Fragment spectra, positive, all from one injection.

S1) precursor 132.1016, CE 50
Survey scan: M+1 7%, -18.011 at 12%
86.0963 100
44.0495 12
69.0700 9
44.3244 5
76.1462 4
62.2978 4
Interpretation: Neutral losses: CH2O2 to 86.0963. Main product ions: 86.0963 C5H12N+, 69.0700 C5H9+, 44.0495 C2H6N+. Likely Leucine, CC(C)CC(N)C(=O)O or a close isomer (C6H13NO2, [M+H]+). Class: Carboxylic acids and derivatives. Eluted at 16.9 min.
Candidates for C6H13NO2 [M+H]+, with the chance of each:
Leucine, CC(C)CC(N)C(=O)O 82%
not listed 18%

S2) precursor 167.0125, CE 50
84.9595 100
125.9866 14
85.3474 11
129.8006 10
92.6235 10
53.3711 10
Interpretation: Likely calcium adduct ion: CaC5H7N2O2+. A better scan would help confirm this. Eluted at 16.9 min.

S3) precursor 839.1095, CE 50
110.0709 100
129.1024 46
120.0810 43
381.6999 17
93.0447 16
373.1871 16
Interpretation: Fragments with one fitting formula: 129.1024 C6H13N2O+, 120.0810 C8H10N+, 110.0709 C5H8N3+. Often a marker: 120.0810 (phenylalanine immonium), 110.0709 (histidine immonium); isomers are possible. The spectrum may be mixed. Eluted at 16.9 min.

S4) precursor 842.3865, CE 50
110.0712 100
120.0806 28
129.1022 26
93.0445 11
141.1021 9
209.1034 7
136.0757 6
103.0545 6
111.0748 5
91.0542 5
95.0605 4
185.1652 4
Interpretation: Reads as multiply charged ion. Another ion of the same compound would help confirm this. The spectrum may be mixed. Eluted at 16.9 min.

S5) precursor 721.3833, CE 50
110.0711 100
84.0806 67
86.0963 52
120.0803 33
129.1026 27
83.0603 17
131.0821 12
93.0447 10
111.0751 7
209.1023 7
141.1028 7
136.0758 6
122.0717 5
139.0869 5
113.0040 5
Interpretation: Fragments with one fitting formula: 110.0711 C5H8N3+, 86.0963 C5H12N+, 84.0806 C5H10N+. Often a marker: 110.0711 (histidine immonium), 86.0963 (leucine or isoleucine immonium), 84.0806 (lysine or pipecolate immonium); isomers are possible. The spectrum may be mixed. Eluted at 16.9 min.

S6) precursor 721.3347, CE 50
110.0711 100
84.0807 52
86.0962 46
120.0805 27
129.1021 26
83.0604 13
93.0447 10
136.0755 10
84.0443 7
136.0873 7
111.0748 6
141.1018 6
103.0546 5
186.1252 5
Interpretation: Fragments with one fitting formula: 110.0711 C5H8N3+, 86.0962 C5H12N+, 84.0807 C5H10N+. Often a marker: 110.0711 (histidine immonium), 86.0962 (leucine or isoleucine immonium), 84.0807 (lysine or pipecolate immonium); isomers are possible. The spectrum may be mixed. Eluted at 16.9 min.

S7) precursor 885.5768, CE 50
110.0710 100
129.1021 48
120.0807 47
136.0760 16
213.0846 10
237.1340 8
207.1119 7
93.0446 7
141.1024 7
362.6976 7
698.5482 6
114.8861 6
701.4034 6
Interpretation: Fragments with one fitting formula: 129.1021 C6H13N2O+, 120.0807 C8H10N+, 110.0710 C5H8N3+. Often a marker: 120.0807 (phenylalanine immonium), 110.0710 (histidine immonium); isomers are possible. The spectrum may be mixed. Eluted at 16.9 min.

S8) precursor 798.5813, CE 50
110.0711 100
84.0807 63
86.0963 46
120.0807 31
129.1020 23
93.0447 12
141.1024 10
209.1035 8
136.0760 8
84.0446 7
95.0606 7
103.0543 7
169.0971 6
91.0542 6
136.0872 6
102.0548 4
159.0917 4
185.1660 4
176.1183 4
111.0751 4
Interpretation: Fragments with one fitting formula: 110.0711 C5H8N3+, 86.0963 C5H12N+, 84.0807 C5H10N+. Often a marker: 110.0711 (histidine immonium), 86.0963 (leucine or isoleucine immonium), 84.0807 (lysine or pipecolate immonium); isomers are possible. The spectrum may be mixed. Eluted at 16.9 min.

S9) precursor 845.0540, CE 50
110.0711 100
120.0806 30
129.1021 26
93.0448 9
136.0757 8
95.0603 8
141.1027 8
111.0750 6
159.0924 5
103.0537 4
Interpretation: Fragments with one fitting formula: 129.1021 C6H13N2O+, 120.0806 C8H10N+, 110.0711 C5H8N3+. Often a marker: 120.0806 (phenylalanine immonium), 110.0711 (histidine immonium); isomers are possible. The spectrum may be mixed. Eluted at 16.9 min.

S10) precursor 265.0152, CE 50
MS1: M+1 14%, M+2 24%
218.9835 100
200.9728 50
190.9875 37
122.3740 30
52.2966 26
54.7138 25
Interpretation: Reads as inorganic or metal-containing ion. Eluted at 16.9 min.

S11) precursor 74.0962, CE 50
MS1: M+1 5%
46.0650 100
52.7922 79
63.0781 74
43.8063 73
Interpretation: Neutral losses: C2H4 to 46.0650. Ion formula C4H12N+; adduct and structure open. A better scan would help confirm this. Some main peaks are unassigned, so the spectrum may be mixed. Eluted at 16.9 min.

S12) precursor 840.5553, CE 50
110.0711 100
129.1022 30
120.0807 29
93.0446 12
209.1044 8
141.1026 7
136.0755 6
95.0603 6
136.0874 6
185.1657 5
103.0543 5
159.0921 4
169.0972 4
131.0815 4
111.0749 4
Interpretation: Fragments with one fitting formula: 129.1022 C6H13N2O+, 120.0807 C8H10N+, 110.0711 C5H8N3+. Often a marker: 120.0807 (phenylalanine immonium), 110.0711 (histidine immonium); isomers are possible. The spectrum may be mixed. Eluted at 16.9 min.

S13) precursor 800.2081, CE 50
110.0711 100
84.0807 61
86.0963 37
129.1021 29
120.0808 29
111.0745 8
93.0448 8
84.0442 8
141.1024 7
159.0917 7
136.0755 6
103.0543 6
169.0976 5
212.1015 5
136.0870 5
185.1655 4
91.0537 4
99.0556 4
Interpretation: Fragments with one fitting formula: 110.0711 C5H8N3+, 86.0963 C5H12N+, 84.0807 C5H10N+. Often a marker: 110.0711 (histidine immonium), 86.0963 (leucine or isoleucine immonium), 84.0807 (lysine or pipecolate immonium); isomers are possible. The spectrum may be mixed. Eluted at 16.9 min.

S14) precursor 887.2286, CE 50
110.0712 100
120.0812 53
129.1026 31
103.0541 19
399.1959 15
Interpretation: Fragments with one fitting formula: 129.1026 C6H13N2O+, 110.0712 C5H8N3+, 103.0541 C8H7+. Often a marker: 110.0712 (histidine immonium); isomers are possible. The spectrum may be mixed. Eluted at 16.9 min.

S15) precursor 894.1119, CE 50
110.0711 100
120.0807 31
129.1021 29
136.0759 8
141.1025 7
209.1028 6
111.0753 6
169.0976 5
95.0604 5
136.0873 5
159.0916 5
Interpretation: Fragments with one fitting formula: 129.1021 C6H13N2O+, 120.0807 C8H10N+, 110.0711 C5H8N3+. Often a marker: 120.0807 (phenylalanine immonium), 110.0711 (histidine immonium); isomers are possible. The spectrum may be mixed. Eluted at 16.9 min.

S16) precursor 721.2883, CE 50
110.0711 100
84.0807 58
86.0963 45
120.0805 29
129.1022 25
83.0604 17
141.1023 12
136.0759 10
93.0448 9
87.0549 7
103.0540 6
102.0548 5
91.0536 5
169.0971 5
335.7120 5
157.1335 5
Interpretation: Fragments with one fitting formula: 110.0711 C5H8N3+, 86.0963 C5H12N+, 84.0807 C5H10N+. Often a marker: 110.0711 (histidine immonium), 86.0963 (leucine or isoleucine immonium), 84.0807 (lysine or pipecolate immonium); isomers are possible. The spectrum may be mixed. Eluted at 16.9 min.

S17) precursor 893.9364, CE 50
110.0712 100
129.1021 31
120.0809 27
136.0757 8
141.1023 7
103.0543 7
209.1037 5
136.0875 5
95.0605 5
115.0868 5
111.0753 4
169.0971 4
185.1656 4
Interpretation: Fragments with one fitting formula: 129.1021 C6H13N2O+, 120.0809 C8H10N+, 110.0712 C5H8N3+. Often a marker: 120.0809 (phenylalanine immonium), 110.0712 (histidine immonium); isomers are possible. The spectrum may be mixed. Eluted at 16.9 min.

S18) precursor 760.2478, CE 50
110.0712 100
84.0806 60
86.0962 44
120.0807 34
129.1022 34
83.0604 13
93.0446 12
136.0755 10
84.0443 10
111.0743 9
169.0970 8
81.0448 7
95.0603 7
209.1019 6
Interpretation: Fragments with one fitting formula: 110.0712 C5H8N3+, 86.0962 C5H12N+, 84.0806 C5H10N+. Often a marker: 110.0712 (histidine immonium), 86.0962 (leucine or isoleucine immonium), 84.0806 (lysine or pipecolate immonium); isomers are possible. The spectrum may be mixed. Eluted at 16.9 min.

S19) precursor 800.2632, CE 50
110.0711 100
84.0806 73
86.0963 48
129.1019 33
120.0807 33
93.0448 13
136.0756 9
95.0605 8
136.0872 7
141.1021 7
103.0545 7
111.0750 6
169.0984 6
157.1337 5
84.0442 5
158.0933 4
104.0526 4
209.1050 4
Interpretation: Fragments with one fitting formula: 110.0711 C5H8N3+, 86.0963 C5H12N+, 84.0806 C5H10N+. Often a marker: 110.0711 (histidine immonium), 86.0963 (leucine or isoleucine immonium), 84.0806 (lysine or pipecolate immonium); isomers are possible. The spectrum may be mixed. Eluted at 16.9 min.

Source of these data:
Instrument: Thermo Orbitrap Exploris 240
Run type: pooled QC
This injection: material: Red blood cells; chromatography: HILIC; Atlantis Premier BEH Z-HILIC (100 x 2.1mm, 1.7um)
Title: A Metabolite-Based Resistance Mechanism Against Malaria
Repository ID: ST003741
